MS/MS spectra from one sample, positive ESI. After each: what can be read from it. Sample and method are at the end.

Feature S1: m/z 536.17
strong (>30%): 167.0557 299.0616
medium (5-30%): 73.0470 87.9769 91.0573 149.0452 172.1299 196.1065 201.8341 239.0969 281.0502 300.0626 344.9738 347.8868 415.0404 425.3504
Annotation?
Likely siloxane background ion. (p = 0.95). It comes off at 12.0 min.

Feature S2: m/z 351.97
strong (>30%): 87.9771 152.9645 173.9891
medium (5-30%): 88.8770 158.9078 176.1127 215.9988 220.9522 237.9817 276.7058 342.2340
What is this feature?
Likely inorganic or metal-containing ion. (p = 0.80). It comes off at 12.7 min.

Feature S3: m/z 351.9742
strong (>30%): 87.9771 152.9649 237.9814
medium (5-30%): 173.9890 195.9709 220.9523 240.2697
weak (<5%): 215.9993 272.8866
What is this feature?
Likely inorganic or metal-containing ion. (p = 0.80). It comes off at 13.7 min.

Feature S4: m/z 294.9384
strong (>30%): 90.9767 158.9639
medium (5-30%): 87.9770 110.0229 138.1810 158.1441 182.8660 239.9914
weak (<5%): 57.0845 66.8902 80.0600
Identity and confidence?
Likely inorganic or metal-containing ion. (p = 0.65). It comes off at 13.8 min.

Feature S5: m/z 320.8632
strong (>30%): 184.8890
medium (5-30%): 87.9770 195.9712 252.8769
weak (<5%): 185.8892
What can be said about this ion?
Likely inorganic or metal-containing ion. (p = 0.80). It comes off at 14.0 min.

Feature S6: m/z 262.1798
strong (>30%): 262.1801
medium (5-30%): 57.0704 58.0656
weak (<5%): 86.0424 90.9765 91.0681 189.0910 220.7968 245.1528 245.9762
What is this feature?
No formula scored well. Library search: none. It comes off at 14.1 min.

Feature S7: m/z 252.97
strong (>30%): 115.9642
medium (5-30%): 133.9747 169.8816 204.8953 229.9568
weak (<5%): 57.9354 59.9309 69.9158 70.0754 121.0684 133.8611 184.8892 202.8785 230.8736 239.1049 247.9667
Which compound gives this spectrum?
Likely inorganic or metal-containing ion. (p = 0.80). It comes off at 14.4 min.

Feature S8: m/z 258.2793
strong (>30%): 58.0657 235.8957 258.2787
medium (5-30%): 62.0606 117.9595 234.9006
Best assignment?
No formula scored well. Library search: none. It comes off at 14.4 min.

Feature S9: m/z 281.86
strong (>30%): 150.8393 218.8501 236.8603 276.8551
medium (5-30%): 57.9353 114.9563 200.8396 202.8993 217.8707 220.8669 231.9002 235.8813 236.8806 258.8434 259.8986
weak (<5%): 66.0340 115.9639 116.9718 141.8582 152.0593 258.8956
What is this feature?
Likely inorganic or metal-containing ion. (p = 0.65). It comes off at 14.6 min.

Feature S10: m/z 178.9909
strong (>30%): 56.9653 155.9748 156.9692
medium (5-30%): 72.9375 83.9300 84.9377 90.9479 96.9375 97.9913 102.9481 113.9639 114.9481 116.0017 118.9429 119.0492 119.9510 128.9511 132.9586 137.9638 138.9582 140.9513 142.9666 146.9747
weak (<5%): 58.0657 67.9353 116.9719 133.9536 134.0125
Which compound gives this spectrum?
Likely inorganic or metal-containing ion. (p = 0.80). It comes off at 15.0 min.

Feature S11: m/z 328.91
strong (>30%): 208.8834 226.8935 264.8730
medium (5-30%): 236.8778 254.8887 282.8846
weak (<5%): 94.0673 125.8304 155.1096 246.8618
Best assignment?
Likely inorganic or metal-containing ion. (p = 0.80). It comes off at 15.3 min.

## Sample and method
MS platform: Q Exactive
Run type: blank
Title: ABX 3D Mouse Plates 22-28
